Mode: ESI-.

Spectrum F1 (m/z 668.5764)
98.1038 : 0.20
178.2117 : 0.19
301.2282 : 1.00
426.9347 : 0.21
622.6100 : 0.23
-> Ion formula probably C41H79ClNO3-. Another ion of the same compound would help confirm this. tR 776 s. Energy setting: 25.

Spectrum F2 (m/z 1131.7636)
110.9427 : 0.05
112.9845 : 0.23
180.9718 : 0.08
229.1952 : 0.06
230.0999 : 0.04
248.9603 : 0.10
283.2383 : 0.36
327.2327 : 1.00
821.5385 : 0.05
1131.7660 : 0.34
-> Ion formula probably C68H108O11P-. tR 775 s. Energy setting: 25.
Annotated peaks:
1131.7660 C68H108O11P- (precursor)
327.2327 C22H31O2-
229.1952 C17H25-

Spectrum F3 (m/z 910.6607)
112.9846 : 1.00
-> Ion formula probably C49H93NNaO12-. Another ion of the same compound would help confirm this. tR 778 s. Energy setting: 25.
Annotated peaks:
112.9846 C2H2NaO4-

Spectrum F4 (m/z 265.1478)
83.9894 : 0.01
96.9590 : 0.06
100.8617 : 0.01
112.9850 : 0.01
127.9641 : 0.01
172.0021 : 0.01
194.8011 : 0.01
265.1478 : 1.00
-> Composition C12H25O4S-; not identified further. A better scan would help confirm this. tR 776 s. Energy setting: 25.

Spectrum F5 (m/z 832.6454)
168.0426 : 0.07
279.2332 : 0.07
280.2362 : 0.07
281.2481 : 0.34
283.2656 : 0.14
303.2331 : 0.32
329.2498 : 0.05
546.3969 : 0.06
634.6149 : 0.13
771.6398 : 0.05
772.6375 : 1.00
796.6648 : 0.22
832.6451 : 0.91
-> Ion formula probably C47H91ClNO8-. Another ion of the same compound would help confirm this. tR 774 s. Energy setting: 25.

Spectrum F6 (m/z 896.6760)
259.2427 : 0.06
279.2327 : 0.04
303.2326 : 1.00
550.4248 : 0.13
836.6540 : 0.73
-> Probably PC O-42:4, C50H94NO7P, as [M+HCOO]-. tR 762 s. Energy setting: 25.
Annotated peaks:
836.6540 C49H91NO7P-
550.4248 C29H61NO6P-
303.2326 C20H31O2-
279.2327 C18H31O2-
259.2427 C19H31-

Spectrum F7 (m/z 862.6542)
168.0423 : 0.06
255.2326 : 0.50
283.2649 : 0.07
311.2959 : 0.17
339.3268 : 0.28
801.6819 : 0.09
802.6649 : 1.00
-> Ion formula probably C47H93NO10P-. tR 777 s. Energy setting: 25.

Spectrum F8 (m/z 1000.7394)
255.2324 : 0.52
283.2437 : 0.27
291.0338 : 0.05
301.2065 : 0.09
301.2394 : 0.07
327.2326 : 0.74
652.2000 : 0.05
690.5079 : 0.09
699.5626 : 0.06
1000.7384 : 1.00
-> [M-H]- of C59H104NO9P; a weak lead is CCC=CCC=CCC=CCC=CCC=CCC=CCCC(=O)OC(COC(=O)CCCCCCCCCCCCCCC)COP(=O)(O)OCCNC(=O)CCCCCCCCCCCCCCC or something close to it. Likely class: Glycerophospholipids. tR 771 s. Energy setting: 25.
Structure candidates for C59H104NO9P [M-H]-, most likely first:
CCC=CCC=CCC=CCC=CCC=CCC=CCCC(=O)OC(COC(=O)CCCCCCCCCCCCCCC)COP(=O)(O)OCCNC(=O)CCCCCCCCCCCCCCC (0.55)
CCC=CCC=CCC=CCC=CCC=CCC=CCCC(=O)OCC(COP(=O)(O)OCCNC(=O)CCCCCCCCCCCCCCC)OC(=O)CCCCCCCCCCCCCCC (0.17)
other (0.28)
Annotated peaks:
1000.7384 C59H103NO9P- (precursor)
327.2326 C22H31O2-
283.2437 C21H31-
255.2324 C16H31O2-

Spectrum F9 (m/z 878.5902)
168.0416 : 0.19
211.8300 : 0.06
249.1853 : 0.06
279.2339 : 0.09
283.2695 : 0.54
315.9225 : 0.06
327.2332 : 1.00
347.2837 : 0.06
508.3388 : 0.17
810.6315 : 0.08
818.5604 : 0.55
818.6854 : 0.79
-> Composition C49H85NO10P-; not identified further. A better scan would help confirm this. Some main peaks are unassigned, so the spectrum may be mixed. tR 765 s. Energy setting: 25.

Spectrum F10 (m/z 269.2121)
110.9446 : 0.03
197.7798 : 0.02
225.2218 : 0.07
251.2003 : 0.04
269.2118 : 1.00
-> Composition C16H29O3-; not identified further. tR 772 s. Energy setting: 25.

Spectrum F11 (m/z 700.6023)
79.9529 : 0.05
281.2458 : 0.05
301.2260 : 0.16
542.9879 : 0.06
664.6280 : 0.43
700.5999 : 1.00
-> Ion formula probably C42H83ClNO4-. Another ion of the same compound would help confirm this. tR 762 s. Energy setting: 25.

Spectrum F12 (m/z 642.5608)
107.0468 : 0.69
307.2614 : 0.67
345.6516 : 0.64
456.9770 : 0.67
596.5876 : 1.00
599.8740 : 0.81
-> Reads as inorganic or metal-containing ion. tR 775 s. Energy setting: 25.

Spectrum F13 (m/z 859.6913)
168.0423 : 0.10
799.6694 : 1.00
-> Likely formula C47H95N2O6P ([M+HCOO]-, ion C48H96N2O8P-). tR 780 s. Energy setting: 25.
Annotated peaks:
799.6694 C46H92N2O6P-
168.0423 C4H11NO4P-

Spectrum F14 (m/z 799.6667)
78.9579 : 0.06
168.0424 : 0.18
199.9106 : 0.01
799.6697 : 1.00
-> Likely formula C46H93N2O6P ([M-H]-, ion C46H92N2O6P-). tR 781 s. Energy setting: 25.
Annotated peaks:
799.6697 C46H92N2O6P- (precursor)
168.0424 C4H11NO4P-

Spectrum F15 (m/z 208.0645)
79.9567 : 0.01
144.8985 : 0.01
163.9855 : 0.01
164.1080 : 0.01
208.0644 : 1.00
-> Ion formula probably C7H14NO4S-. The call may need more than this one scan. tR 778 s. Energy setting: 25.

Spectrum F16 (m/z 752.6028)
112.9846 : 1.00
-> Ion formula probably C42H83NNaO8-. Another ion of the same compound would help confirm this. tR 766 s. Energy setting: 25.
Annotated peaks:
112.9846 C2H2NaO4-

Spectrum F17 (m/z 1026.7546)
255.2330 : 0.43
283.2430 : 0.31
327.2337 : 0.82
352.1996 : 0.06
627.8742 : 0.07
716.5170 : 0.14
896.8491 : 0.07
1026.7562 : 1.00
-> Likely formula C61H106NO9P ([M-H]-, ion C61H105NO9P-). Likely class: Glycerophospholipids. tR 779 s. Energy setting: 25.
Structure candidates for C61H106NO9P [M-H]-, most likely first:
CCC=CCC=CCC=CCC=CCC=CCC=CCCC(=O)OC(COC(=O)CCCCCCCCCCCCCCC)COP(=O)(O)OCCNC(=O)CCCCCCCCCC=CCCCCCC (0.28)
CCC=CCC=CCC=CCC=CCC=CCC=CCCC(=O)OCC(COP(=O)(O)OCCNC(=O)CCCCCCCCCC=CCCCCCC)OC(=O)CCCCCCCCCCCCCCC (0.07)
CCC=CCC=CCC=CCC=CCC=CCC=CCCC(=O)OCC(COP(=O)(O)OCCNC(=O)CCCCCCCCCCCCCCC)OC(=O)CCCCCCCC=CCCCCCCCC (0.06)
CCC=CCC=CCC=CCC=CCC=CCC=CCCC(=O)OCC(COP(=O)(O)OCCNC(=O)CCCCCCC)OC(=O)CCCCCCCCCCCCCCCC=CCCCCCCCC (0.04)
CCC=CCC=CCC=CCC=CCC=CCC=CCCC(=O)OCC(COP(=O)(O)OCCNC(=O)CCCCCCCCC)OC(=O)CCCCCCCCCCCCCC=CCCCCCCCC (0.04)
other (0.51)
Annotated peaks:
1026.7562 C61H105NO9P- (precursor)
283.2430 C21H31-
255.2330 C16H31O2-

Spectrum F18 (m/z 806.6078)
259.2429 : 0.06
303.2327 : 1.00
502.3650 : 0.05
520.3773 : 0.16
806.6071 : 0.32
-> Ion formula probably C47H85NO7P-. Likely class: Glycerophospholipids. tR 775 s. Energy setting: 25.
Annotated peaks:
806.6071 C47H85NO7P- (precursor)
520.3773 C27H55NO6P-
502.3650 C27H53NO5P-
303.2327 C20H31O2-
259.2429 C19H31-

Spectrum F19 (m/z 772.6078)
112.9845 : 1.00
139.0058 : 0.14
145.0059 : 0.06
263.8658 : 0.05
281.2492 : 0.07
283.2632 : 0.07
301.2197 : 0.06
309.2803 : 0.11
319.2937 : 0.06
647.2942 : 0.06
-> Ion formula probably C45H83NNaO7-. Another ion of the same compound would help confirm this. tR 773 s. Energy setting: 25.
Annotated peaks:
309.2803 C20H37O2-
283.2632 C18H35O2-
281.2492 C18H33O2-
112.9845 C2H2NaO4-

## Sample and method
Organism or sample type: Mus musculus
Acquired on: Thermo Q Exactive Plus Orbitrap
Sample: treatment: 24 h fasting then N-acetylcysteine; method: negative mode, reversed phase C18; time: 3 h NAC; material: liver; genotype: wild type; chromatography: Reversed phase; ACQUITY UPLC CSH C18 (100 x 2.1mm,1.7um)
Dataset: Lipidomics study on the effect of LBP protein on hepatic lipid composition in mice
